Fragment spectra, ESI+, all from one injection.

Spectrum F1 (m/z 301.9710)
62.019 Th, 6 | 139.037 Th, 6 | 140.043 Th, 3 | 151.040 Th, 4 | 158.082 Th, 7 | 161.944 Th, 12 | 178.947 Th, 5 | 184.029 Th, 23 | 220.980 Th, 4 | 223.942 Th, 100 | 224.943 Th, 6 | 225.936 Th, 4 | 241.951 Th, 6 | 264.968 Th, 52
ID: Reads as inorganic or metal-containing ion. Estimated probability 0.80. Retention 67 s.

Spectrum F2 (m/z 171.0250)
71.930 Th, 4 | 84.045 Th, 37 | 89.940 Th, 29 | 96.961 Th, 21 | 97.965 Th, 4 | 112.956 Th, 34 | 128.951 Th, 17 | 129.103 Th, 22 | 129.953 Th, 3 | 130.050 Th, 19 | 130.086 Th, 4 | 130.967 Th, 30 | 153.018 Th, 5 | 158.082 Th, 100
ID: Reads as inorganic or metal-containing ion. Estimated probability 0.80. Retention 73 s.

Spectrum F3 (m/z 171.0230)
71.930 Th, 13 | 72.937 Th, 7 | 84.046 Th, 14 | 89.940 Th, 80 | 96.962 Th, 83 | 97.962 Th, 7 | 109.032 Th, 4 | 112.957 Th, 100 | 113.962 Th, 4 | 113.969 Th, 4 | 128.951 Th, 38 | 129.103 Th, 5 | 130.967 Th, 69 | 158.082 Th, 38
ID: Reads as inorganic or metal-containing ion. Estimated probability 0.80. Retention 76 s.

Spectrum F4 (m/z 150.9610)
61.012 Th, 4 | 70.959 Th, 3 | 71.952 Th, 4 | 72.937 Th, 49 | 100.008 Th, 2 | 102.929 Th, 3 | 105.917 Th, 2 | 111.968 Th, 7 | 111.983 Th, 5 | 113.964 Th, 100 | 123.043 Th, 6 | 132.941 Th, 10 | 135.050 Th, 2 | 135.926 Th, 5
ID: Reads as inorganic or metal-containing ion. Estimated probability 0.80. Retention 85 s.

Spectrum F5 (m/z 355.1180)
89.042 Th, 7 | 117.035 Th, 10 [C8H5O+] | 135.046 Th, 11 [C8H7O2+] | 137.060 Th, 6 [C8H9O2+] | 139.040 Th, 33 [C7H7O3+] | 153.017 Th, 7 [C7H5O4+] | 163.040 Th, 100 [C9H7O3+] | 164.020 Th, 7 | 164.046 Th, 15 | 180.031 Th, 6 | 193.051 Th, 14 | 216.979 Th, 7 | 240.074 Th, 6 | 277.012 Th, 7
ID: Ion formula probably C20H19O6+. A better scan would help confirm this. Estimated probability 0.76. Retention 123 s.

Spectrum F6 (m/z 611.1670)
123.044 Th, 23 [C7H7O2+] | 139.042 Th, 37 | 153.019 Th, 23 [C7H5O4+] | 195.090 Th, 19 | 273.076 Th, 14 [C15H13O5+] | 284.951 Th, 25 | 285.088 Th, 12 | 289.070 Th, 24 [C15H13O6+] | 303.050 Th, 100 [C15H11O7+] | 343.994 Th, 13 | 404.004 Th, 36 | 405.011 Th, 24 [C17H9O12+] | 496.014 Th, 18 | 593.124 Th, 22
ID: Ion formula probably C27H31O16+. A better scan would help confirm this. Estimated probability 0.89. Retention 175 s.

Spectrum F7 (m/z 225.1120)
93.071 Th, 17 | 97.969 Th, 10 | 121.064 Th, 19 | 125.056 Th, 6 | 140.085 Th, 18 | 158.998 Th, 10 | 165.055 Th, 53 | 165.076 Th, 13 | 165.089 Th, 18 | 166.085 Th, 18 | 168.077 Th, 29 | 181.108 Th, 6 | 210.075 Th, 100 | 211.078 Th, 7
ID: Ion formula probably C12H17O4+. A better scan would help confirm this. Retention 188 s.

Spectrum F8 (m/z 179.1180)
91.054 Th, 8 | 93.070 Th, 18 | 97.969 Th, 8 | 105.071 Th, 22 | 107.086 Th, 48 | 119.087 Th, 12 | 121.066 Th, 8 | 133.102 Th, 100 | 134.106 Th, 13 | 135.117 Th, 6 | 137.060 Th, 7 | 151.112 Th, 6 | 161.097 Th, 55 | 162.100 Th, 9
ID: Composition C10H15N2O+; not identified further. Retention 198 s.

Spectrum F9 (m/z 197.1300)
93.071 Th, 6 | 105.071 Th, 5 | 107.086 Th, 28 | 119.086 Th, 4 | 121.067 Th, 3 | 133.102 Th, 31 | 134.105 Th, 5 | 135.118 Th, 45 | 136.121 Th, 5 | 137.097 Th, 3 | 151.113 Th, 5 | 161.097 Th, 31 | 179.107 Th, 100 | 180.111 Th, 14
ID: Ion formula probably C10H17N2O2+. Retention 200 s.

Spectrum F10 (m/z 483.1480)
139.040 Th, 38 [C7H7O3+] | 147.046 Th, 79 | 148.051 Th, 7 | 153.018 Th, 15 [C7H5O4+] | 163.040 Th, 100 [C9H7O3+] | 164.045 Th, 7 | 165.059 Th, 7 | 177.053 Th, 8 [C10H9O3+] | 195.095 Th, 6 | 302.143 Th, 6 | 303.086 Th, 40 [C16H15O6+] | 315.085 Th, 7 [C17H15O6+] | 319.082 Th, 19 [C16H15O7+] | 469.185 Th, 10
ID: C22H27O12+; most likely C22H26O12 as [M+H]+. No structure assigned. Likely class: Flavonoids. A better scan would help confirm this. Estimated probability 0.84. Retention 213 s.

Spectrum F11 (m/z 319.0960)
123.044 Th, 30 [C7H7O2+] | 137.060 Th, 15 [C8H9O2+] | 147.044 Th, 20 [C9H7O2+] | 163.044 Th, 21 | 163.074 Th, 27 | 165.058 Th, 18 | 167.035 Th, 100 [C8H7O4+] | 194.078 Th, 12 | 233.048 Th, 13 | 250.076 Th, 17 | 258.116 Th, 10 | 259.081 Th, 43 | 276.058 Th, 10 | 303.134 Th, 10
ID: Ion formula probably C20H15O4+. Estimated probability 0.66. Retention 216 s.

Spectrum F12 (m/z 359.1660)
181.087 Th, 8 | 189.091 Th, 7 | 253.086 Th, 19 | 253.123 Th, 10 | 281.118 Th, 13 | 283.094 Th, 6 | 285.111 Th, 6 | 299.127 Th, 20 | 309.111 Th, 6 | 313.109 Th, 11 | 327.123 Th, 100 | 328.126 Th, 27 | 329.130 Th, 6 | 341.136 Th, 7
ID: Reads as metal adduct ion. Estimated probability 0.54. Retention 237 s.

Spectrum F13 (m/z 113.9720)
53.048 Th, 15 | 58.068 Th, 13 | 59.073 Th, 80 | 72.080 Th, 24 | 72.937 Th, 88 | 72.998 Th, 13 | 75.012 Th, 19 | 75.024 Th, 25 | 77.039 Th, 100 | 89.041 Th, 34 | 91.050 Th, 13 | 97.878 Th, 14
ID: Reads as inorganic or metal-containing ion. A better scan would help confirm this. Estimated probability 0.78. Retention 251 s.

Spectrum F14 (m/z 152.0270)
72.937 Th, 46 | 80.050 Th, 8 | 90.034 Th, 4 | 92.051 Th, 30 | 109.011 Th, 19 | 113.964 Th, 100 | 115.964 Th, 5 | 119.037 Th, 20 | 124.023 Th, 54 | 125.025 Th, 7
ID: Reads as inorganic or metal-containing ion. Estimated probability 0.80. Retention 256 s.

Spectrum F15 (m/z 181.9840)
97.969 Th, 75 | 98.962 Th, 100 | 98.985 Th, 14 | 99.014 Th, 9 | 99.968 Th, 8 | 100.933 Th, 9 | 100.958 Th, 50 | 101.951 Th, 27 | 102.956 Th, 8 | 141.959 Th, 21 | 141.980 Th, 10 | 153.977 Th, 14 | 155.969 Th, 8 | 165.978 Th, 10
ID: Reads as inorganic or metal-containing ion. Estimated probability 0.80. Retention 301 s.

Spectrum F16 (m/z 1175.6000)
131.051 Th, 30 [C9H7O+] | 163.061 Th, 20 [C6H11O5+] | 211.147 Th, 18 [C16H19+] | 401.320 Th, 37 [C30H41+] | 419.331 Th, 100 [C30H43O+] | 420.333 Th, 30 | 437.343 Th, 32 | 479.353 Th, 28 | 537.374 Th, 26 | 555.383 Th, 34 | 556.388 Th, 16 | 567.381 Th, 29 | 585.397 Th, 18 | 645.416 Th, 20
ID: C61H91O22+; most likely C61H90O22 as [M+H]+. No structure assigned. Likely class: Prenol lipids. Estimated probability 0.84. Retention 372 s.

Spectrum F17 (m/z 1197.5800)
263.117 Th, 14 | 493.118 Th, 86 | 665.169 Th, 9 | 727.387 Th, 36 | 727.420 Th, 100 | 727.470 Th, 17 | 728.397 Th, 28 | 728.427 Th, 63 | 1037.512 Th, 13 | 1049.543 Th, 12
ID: C61H90NaO22+; most likely C61H90O22 as [M+Na]+. No structure assigned. Another ion of the same compound would help confirm this. Estimated probability 0.79. Retention 375 s.

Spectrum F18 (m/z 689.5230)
184.075 Th, 11 | 313.271 Th, 1 [C19H37O3+] | 335.259 Th, 2 | 341.201 Th, 1 | 357.147 Th, 6 | 358.153 Th, 2 | 413.206 Th, 1 | 441.248 Th, 1 | 528.376 Th, 1 | 529.391 Th, 1 | 549.375 Th, 1 | 655.403 Th, 1 | 673.443 Th, 2 | 689.517 Th, 100 [C37H74N2O7P+ precursor]
ID: Ion formula probably C37H74N2O7P+. A better scan would help confirm this. Estimated probability 0.71. Retention 467 s.

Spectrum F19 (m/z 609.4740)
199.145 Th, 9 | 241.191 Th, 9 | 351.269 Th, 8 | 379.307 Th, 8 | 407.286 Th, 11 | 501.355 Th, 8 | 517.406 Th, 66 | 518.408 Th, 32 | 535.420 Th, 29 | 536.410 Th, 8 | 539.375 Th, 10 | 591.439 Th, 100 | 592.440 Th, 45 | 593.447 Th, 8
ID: Reads as siloxane background ion. A better scan would help confirm this. Estimated probability 0.93. Retention 476 s.

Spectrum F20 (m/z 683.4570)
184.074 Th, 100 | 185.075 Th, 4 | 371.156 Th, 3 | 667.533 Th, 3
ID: Reads as siloxane background ion. A better scan would help confirm this. Estimated probability 0.93. Retention 502 s.

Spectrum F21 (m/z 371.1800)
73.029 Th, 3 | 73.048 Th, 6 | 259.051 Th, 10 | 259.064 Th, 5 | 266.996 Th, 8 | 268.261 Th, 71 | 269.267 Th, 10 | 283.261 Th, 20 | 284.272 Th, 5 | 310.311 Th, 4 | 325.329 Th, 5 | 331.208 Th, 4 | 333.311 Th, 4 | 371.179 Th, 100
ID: Reads as siloxane background ion. A better scan would help confirm this. Estimated probability 0.93. Retention 514 s.

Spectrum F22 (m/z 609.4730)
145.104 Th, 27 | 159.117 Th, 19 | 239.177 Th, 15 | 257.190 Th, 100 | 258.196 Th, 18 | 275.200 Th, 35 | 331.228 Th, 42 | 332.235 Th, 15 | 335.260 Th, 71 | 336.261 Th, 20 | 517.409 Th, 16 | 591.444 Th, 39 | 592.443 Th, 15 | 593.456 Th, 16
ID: Reads as siloxane background ion. A better scan would help confirm this. Estimated probability 0.93. Retention 537 s.

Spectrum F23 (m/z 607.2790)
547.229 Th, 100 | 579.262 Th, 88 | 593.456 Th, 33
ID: Reads as siloxane background ion. A better scan would help confirm this. Estimated probability 0.93. Retention 542 s.

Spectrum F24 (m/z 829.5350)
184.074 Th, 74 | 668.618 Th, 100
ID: Reads as siloxane background ion. A better scan would help confirm this. Estimated probability 0.93. Retention 577 s.

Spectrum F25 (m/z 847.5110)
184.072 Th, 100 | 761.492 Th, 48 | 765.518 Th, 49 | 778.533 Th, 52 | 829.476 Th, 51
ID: Reads as siloxane background ion. A better scan would help confirm this. Estimated probability 0.93. Retention 580 s.

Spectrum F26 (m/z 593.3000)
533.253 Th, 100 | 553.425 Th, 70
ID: Reads as siloxane background ion. A better scan would help confirm this. Estimated probability 0.93. Retention 595 s.

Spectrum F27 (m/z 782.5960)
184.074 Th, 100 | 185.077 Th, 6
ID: Ion formula probably C45H83NO7P+. Retention 597 s.

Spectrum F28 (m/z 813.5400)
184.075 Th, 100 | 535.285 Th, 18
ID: Reads as siloxane background ion. A better scan would help confirm this. Estimated probability 0.93. Retention 611 s.

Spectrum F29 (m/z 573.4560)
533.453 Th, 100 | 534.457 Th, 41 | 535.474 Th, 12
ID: Reads as siloxane background ion. A better scan would help confirm this. Estimated probability 0.93. Retention 644 s.

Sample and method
Organism or sample type: Camellia sinensis
Study design: Interlaboratory comparison of untargeted mass spectrometry data on green tea samples. Tea samples were each analysed in triplicate to assess sources of variability between labs and instruments.
Material: green tea
Dataset: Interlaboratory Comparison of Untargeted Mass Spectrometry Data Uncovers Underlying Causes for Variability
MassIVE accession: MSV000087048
